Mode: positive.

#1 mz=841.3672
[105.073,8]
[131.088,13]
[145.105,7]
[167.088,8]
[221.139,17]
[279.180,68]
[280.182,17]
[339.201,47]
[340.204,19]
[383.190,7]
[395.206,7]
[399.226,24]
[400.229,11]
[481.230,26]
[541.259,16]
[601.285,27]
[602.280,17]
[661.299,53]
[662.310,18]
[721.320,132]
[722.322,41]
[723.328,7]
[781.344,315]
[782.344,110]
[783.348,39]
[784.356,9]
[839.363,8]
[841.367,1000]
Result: Precursor loses C2H4O2 to 781.344, C6H12O6 to 661.299. tR 340 s.

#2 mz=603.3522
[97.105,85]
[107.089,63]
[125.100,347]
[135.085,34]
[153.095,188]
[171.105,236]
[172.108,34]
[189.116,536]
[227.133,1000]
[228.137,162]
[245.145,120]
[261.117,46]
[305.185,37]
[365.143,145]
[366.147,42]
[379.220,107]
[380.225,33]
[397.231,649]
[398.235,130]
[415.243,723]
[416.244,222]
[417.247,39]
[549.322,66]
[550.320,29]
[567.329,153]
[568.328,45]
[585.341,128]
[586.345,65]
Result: Precursor loses H2O to 585.341, 2 H2O to 567.329. tR 348 s.

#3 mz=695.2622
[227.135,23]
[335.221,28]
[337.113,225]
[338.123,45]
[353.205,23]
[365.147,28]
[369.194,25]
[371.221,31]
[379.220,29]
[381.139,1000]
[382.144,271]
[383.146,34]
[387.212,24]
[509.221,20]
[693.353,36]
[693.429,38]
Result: Ranked ion formulas (unconfirmed): C27H43N4O17+ (92% of fragment height). tR 352 s.

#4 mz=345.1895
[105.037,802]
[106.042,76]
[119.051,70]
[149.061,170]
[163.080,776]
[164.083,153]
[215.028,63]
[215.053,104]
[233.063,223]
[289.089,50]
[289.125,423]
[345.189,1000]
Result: Precursor loses C4H8 to 289.125. Ranked ion formulas (unconfirmed): C21H29O2S+ (91% of fragment height). tR 386 s.

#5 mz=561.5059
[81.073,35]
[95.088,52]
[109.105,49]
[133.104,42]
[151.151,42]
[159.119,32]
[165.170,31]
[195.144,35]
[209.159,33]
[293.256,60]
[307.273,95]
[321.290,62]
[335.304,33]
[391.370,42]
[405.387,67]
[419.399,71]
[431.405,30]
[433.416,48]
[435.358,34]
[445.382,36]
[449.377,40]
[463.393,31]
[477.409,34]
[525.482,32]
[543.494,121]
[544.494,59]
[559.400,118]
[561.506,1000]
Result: Precursor loses H2O to 543.494, 2 H2O to 525.482. tR 409 s.

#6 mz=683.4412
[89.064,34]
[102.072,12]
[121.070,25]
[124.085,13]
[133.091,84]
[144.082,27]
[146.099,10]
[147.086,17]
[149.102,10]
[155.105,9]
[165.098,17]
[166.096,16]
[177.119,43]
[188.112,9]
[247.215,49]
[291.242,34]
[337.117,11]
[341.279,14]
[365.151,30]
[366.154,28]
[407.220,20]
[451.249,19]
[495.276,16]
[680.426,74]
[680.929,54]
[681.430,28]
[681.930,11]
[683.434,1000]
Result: Ion formula probably C35H64NaO11+. A better scan would help confirm this. tR 417 s.

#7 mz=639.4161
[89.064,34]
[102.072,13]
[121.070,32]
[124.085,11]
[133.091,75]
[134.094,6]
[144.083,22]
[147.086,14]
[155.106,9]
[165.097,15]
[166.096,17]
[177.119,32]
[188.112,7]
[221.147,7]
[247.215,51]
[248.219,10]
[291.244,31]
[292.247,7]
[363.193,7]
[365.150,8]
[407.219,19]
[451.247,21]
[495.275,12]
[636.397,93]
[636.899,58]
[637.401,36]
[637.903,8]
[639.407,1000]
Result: Ion formula probably C33H60NaO10+. A better scan would help confirm this. tR 417 s.

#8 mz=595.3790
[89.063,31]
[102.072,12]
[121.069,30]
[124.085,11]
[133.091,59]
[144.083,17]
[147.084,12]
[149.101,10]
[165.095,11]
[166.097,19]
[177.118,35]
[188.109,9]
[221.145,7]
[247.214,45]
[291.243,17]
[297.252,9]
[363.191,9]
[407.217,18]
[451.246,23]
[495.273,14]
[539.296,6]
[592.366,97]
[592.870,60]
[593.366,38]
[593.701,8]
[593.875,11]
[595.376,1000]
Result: Ion formula probably C31H56NaO9+. A better scan would help confirm this. tR 421 s.

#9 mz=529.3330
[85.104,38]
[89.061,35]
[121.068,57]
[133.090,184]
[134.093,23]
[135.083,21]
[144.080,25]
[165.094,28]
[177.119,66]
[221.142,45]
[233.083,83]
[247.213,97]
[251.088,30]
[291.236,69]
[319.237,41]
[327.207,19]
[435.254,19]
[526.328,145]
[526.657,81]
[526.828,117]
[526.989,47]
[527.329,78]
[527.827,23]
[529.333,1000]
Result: Ion formula probably C26H51NaO7P+. This ion alone may not settle the call. tR 427 s.

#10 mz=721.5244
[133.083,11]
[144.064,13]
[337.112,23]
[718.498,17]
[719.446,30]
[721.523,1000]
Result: Ion formula probably C40H74NaO9+. This ion alone may not settle the call. tR 468 s.

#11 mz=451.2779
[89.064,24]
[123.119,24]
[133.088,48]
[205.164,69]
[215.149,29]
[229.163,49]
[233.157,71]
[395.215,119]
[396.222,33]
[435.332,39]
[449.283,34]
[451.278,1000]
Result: Ion formula probably C27H40NaO4+. This ion alone may not settle the call. tR 469 s.

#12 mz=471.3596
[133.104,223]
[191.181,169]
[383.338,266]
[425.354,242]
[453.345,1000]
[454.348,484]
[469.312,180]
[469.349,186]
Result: Ion formula probably C29H47N2O3+. A better scan would help confirm this. tR 471 s.
Peaks:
- 191.181: C14H23+
- 425.354: C28H45N2O+ (loss of CH2O2)
- 453.345: C29H45N2O2+ (loss of H2O)

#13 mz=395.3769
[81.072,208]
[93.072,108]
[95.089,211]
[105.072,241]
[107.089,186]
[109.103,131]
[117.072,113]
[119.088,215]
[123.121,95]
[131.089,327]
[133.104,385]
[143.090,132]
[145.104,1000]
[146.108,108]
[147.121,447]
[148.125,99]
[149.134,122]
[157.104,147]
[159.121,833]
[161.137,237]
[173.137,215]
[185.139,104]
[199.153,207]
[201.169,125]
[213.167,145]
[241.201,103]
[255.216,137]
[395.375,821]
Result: Fragments with one fitting formula: 149.134 C11H17+, 109.103 C8H13+, 93.072 C7H9+. tR 472 s.

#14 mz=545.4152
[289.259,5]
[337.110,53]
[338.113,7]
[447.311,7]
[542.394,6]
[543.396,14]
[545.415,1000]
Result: Ion formula probably C32H58NaO5+. This ion alone may not settle the call. tR 477 s.

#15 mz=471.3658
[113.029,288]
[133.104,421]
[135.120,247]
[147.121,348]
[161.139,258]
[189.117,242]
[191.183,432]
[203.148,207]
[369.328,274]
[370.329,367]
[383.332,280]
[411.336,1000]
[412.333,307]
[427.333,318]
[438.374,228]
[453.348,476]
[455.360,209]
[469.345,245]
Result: Ion formula probably C27H51O6+. A better scan would help confirm this. tR 479 s.

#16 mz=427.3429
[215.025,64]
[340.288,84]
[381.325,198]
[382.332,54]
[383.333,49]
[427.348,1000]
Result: Ranked ion formulas (unconfirmed): C26H43N4O+ (100% of fragment height). tR 479 s.

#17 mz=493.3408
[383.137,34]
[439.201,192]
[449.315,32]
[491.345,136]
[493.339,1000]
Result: Ion formula probably C29H46N2NaO3+. This ion alone may not settle the call. tR 480 s.

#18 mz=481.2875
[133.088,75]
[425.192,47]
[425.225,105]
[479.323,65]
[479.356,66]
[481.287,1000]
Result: Ion formula probably C32H37N2O2+. A better scan would help confirm this. tR 492 s.
Ranked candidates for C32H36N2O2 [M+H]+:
- 4-[4-(4-butoxyanilino)phenyl]-N-(4-butoxyphenyl)aniline, CCCCOc1ccc(Nc2ccc(-c3ccc(Nc4ccc(OCCCC)cc4)cc3)cc2)cc1 6%
- CCCCn1c2cc3c(=O)c4c(C)cc(C)cc4n(CCCC)c3cc2c(=O)c2c(C)cc(C)cc21 5%
- 2,5,9-tributyl-12H-quinolino[2,3-b]acridine-7,14-dione, CCCCc1ccc2[nH]c3cc4c(=O)c5cc(CCCC)ccc5n(CCCC)c4cc3c(=O)c2c1 3%
- something else 86%
Peaks:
- 425.225: C28H29N2O2+ (loss of C4H8)
- 481.287: C32H37N2O2+ precursor

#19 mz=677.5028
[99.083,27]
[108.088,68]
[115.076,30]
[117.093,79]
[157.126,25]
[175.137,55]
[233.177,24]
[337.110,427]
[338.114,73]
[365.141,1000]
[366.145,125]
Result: Ion formula probably C37H70N2NaO7+. A better scan would help confirm this. tR 539 s.

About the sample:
Organism or sample type: Homo sapiens
Instrument: maXis
Preparation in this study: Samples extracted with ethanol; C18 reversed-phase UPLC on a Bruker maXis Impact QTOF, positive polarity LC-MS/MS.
Clinical group: healthy late preterm infant
Material: skin swab
Method: C18 RP-UPLC maXis Impact positive mode
